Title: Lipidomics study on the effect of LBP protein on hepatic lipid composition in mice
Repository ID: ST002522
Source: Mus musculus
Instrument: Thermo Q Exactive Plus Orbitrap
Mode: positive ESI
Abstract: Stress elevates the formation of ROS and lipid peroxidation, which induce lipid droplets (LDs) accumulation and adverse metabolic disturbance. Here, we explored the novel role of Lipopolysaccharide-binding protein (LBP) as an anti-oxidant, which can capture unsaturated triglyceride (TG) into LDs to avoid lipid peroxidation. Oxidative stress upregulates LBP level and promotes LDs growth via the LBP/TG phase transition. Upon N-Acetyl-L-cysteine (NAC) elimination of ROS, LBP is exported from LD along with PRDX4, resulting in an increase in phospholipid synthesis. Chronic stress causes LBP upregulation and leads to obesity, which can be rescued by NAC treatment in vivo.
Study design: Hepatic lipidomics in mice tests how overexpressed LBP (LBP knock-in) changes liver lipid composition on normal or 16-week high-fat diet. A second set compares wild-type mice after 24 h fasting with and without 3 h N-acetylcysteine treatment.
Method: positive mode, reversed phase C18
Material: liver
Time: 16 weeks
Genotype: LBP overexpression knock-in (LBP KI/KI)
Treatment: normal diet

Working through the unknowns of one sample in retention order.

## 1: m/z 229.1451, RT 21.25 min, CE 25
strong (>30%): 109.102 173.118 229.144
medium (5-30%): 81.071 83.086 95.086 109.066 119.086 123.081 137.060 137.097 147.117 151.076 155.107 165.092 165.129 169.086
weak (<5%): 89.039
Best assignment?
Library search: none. Formula candidates: C12H21O4+ 0.55. Top candidate: [M+H]+ of C12H20O4. Assuming C12H21O4+: peaks explained: 173.118 C9H17O3+, 165.129 C11H17O+, 165.092 C10H13O2+, 155.107 C9H15O2+, 151.076 C9H11O2+, 147.117 C11H15+, 137.097 C9H13O+, 123.081 C8H11O+, 119.086 C9H11+, 109.102 C8H13+, 109.066 C7H9O+, 95.086 C7H11+, 89.039 C7H5+, 83.086 C6H11+, 81.071 C6H9+.

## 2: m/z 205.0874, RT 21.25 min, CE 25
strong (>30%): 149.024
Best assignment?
Ion formula probably C12H13O3+. Estimated probability 0.54.
Structure candidates for C12H14O4 [M+H-H2O]+, most likely first: 27% Diethyl phthalate, CCOC(=O)c1ccccc1C(=O)OCC; 73% none of these
Peak assignments: 149.024: C8H5O3+ (loss of C4H8)

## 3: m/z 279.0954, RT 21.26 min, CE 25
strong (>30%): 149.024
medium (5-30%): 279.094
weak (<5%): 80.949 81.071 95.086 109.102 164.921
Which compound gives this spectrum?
Ion formula probably C18H16OP+. This scan alone may not settle the call. Much of the strong signal is not assigned to this ion. The spectrum may be mixed.

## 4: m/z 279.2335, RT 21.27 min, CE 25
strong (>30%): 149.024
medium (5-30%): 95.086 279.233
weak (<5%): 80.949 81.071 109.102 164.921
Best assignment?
Composition C18H31O2+; not identified further. Much of the strong signal is not assigned to this ion. The spectrum may be mixed.

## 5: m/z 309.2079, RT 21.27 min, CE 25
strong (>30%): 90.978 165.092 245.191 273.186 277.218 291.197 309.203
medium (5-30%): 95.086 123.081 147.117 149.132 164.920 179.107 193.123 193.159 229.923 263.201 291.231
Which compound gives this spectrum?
Composition C18H29O4+; not identified further. Another ion of the same compound would help confirm this. The spectrum may be mixed.

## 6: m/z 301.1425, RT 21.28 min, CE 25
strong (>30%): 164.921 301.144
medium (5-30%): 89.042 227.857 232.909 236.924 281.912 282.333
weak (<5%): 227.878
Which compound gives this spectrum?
Composition C16H22NaO4+; not identified further. Another ion of the same compound would help confirm this. The spectrum may be mixed.

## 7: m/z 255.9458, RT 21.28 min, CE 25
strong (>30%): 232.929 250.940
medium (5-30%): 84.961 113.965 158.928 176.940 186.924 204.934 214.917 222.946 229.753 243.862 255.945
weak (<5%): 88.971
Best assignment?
Likely inorganic or metal-containing ion. Estimated probability 0.80. The spectrum may be mixed.

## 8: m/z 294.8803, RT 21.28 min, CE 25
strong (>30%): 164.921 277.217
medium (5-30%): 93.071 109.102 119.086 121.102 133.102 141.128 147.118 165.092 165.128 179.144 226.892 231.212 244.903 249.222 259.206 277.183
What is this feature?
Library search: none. No confident formula. Low-mass fragments fit 93.071 C7H9+. The spectrum may be mixed.

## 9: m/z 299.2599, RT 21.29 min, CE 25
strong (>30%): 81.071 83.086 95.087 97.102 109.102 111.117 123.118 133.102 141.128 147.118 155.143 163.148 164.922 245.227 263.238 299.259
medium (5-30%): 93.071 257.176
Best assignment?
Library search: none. No confident formula. Low-mass fragments fit 123.118 C9H15+, 111.117 C8H15+, 109.102 C8H13+, 97.102 C7H13+, 95.087 C7H11+, 93.071 C7H9+, 83.086 C6H11+, 81.071 C6H9+.

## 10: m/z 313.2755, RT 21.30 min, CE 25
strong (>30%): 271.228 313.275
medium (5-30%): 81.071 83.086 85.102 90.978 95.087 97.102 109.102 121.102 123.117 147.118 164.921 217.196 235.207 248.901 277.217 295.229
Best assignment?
Composition C19H37O3+; not identified further. May be an in-source fragment. Estimated probability 0.99.
Peak assignments: 81.071: C6H9+; 83.086: C6H11+; 85.102: C6H13+; 95.087: C7H11+; 97.102: C7H13+; 109.102: C8H13+; 121.102: C9H13+; 123.117: C9H15+; 147.118: C11H15+; 313.275: C19H37O3+ (precursor)

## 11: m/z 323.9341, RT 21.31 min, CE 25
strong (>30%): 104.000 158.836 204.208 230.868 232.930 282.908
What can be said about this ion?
Likely inorganic or metal-containing ion. Estimated probability 0.65.

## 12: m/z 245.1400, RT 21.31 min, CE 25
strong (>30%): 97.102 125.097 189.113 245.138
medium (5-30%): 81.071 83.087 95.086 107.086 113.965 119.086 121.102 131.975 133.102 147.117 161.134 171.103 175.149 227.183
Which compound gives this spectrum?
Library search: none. No confident formula. Low-mass fragments fit 171.103 C9H15O3+, 125.097 C8H13O+, 121.102 C9H13+, 107.086 C8H11+, 97.102 C7H13+, 95.086 C7H11+, 83.087 C6H11+, 81.071 C6H9+. The spectrum may be mixed.

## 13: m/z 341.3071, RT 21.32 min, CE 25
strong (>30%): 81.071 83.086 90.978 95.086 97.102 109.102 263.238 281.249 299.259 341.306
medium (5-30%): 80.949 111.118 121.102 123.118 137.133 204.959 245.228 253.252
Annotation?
Likely formula C21H40O3 ([M+H]+, ion C21H41O3+). Estimated probability 0.80.
Peak assignments: 81.071: C6H9+; 83.086: C6H11+; 95.086: C7H11+; 97.102: C7H13+; 109.102: C8H13+; 111.118: C8H15+; 121.102: C9H13+; 123.118: C9H15+; 137.133: C10H17+; 245.228: C18H29+ (loss of C3H12O3); 281.249: C18H33O2+ (loss of C3H8O); 341.306: C21H41O3+ (precursor)

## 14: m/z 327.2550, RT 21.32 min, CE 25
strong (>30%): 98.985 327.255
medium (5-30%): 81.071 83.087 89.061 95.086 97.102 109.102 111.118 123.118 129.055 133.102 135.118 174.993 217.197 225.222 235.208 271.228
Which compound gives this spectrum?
Composition C19H35O4+; not identified further. This scan alone may not settle the call. The spectrum may be mixed.

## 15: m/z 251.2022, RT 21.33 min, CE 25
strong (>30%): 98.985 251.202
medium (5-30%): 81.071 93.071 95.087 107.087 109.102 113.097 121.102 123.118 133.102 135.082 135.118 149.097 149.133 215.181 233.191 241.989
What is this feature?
Composition C16H27O2+; not identified further. Estimated probability 1.00.
Peak assignments: 81.071: C6H9+; 93.071: C7H9+; 95.087: C7H11+; 107.087: C8H11+; 109.102: C8H13+; 113.097: C7H13O+; 121.102: C9H13+; 123.118: C9H15+; 133.102: C10H13+; 135.082: C9H11O+; 135.118: C10H15+; 149.097: C10H13O+; 149.133: C11H17+; 215.181: C16H23+ (loss of 2 H2O); 233.191: C16H25O+ (loss of H2O); 251.202: C16H27O2+ (precursor)

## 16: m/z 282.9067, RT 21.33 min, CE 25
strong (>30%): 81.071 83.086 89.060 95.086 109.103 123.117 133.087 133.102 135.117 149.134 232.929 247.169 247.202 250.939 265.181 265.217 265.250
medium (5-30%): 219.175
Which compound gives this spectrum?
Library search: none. No confident formula. Low-mass fragments fit 81.071 C6H9+. The spectrum may be mixed.

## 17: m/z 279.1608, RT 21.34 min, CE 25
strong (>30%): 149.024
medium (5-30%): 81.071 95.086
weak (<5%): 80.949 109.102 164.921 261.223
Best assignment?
Likely formula C16H22O4 ([M+H]+, ion C16H23O4+). Estimated probability 0.97.
Structure candidates for C16H22O4 [M+H]+, most likely first: 30% Dibutyl phthalate, CCCCOC(=O)c1ccccc1C(=O)OCCCC; 7% Diisobutyl phthalate, CC(C)COC(=O)c1ccccc1C(=O)OCC(C)C; 5% MEHP, CCCCC(CC)COC(=O)c1ccccc1C(=O)O; 58% none of these
Peak assignments: 81.071: C6H9+; 95.086: C7H11+; 149.024: C8H5O3+

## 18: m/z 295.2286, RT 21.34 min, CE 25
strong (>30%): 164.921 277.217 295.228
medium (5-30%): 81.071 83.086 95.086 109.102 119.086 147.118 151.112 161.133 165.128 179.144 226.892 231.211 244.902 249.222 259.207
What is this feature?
Composition C18H31O3+; not identified further.

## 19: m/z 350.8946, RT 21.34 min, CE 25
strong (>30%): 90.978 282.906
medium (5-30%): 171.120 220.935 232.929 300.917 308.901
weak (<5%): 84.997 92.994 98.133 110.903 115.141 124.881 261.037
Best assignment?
Likely inorganic or metal-containing ion. Estimated probability 0.80.

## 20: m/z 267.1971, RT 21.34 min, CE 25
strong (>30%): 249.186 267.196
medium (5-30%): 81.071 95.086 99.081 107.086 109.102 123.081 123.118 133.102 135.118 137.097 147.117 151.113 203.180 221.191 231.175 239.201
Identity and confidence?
Composition C16H27O3+; not identified further. Estimated probability 1.00.
Peak assignments: 81.071: C6H9+; 95.086: C7H11+; 99.081: C6H11O+; 107.086: C8H11+; 109.102: C8H13+; 123.081: C8H11O+; 123.118: C9H15+; 133.102: C10H13+; 135.118: C10H15+; 137.097: C9H13O+; 147.117: C11H15+; 151.113: C10H15O+; 203.180: C15H23+ (loss of CH2O2 + H2O); 231.175: C16H23O+ (loss of 2 H2O); 267.196: C16H27O3+ (precursor)

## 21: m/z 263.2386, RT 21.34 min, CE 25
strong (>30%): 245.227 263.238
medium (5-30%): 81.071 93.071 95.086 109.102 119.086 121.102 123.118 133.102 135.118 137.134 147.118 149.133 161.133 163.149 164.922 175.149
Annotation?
Composition C18H31O+; not identified further. Estimated probability 1.00.
Peak assignments: 81.071: C6H9+; 93.071: C7H9+; 95.086: C7H11+; 109.102: C8H13+; 119.086: C9H11+; 121.102: C9H13+; 123.118: C9H15+; 133.102: C10H13+; 135.118: C10H15+; 137.134: C10H17+; 147.118: C11H15+; 149.133: C11H17+; 161.133: C12H17+; 163.149: C12H19+; 175.149: C13H19+ (loss of C5H12O); 263.238: C18H31O+ (precursor)

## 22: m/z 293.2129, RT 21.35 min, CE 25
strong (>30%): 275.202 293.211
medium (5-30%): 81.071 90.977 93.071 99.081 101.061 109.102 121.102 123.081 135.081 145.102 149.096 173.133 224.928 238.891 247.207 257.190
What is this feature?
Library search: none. No confident formula. Low-mass fragments fit 121.102 C9H13+, 109.102 C8H13+, 101.061 C5H9O2+, 99.081 C6H11O+, 93.071 C7H9+, 81.071 C6H9+.

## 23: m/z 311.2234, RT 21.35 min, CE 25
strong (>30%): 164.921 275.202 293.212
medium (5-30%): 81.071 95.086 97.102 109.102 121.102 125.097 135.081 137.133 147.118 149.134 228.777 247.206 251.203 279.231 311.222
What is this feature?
Composition C18H31O4+; not identified further. The spectrum may be mixed.

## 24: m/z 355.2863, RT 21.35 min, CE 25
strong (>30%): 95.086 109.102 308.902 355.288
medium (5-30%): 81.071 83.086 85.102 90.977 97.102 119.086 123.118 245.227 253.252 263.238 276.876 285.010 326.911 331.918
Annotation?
Ion formula probably C21H39O4+. This spectrum alone may not be enough to confirm it.

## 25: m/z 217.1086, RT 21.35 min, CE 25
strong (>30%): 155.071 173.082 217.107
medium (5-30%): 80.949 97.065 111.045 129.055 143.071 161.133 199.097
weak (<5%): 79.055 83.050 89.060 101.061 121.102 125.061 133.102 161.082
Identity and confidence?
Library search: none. No confident formula. Low-mass fragments fit 125.061 C7H9O2+, 111.045 C6H7O2+, 101.061 C5H9O2+, 97.065 C6H9O+, 89.060 C4H9O2+, 83.050 C5H7O+, 79.055 C6H7+.
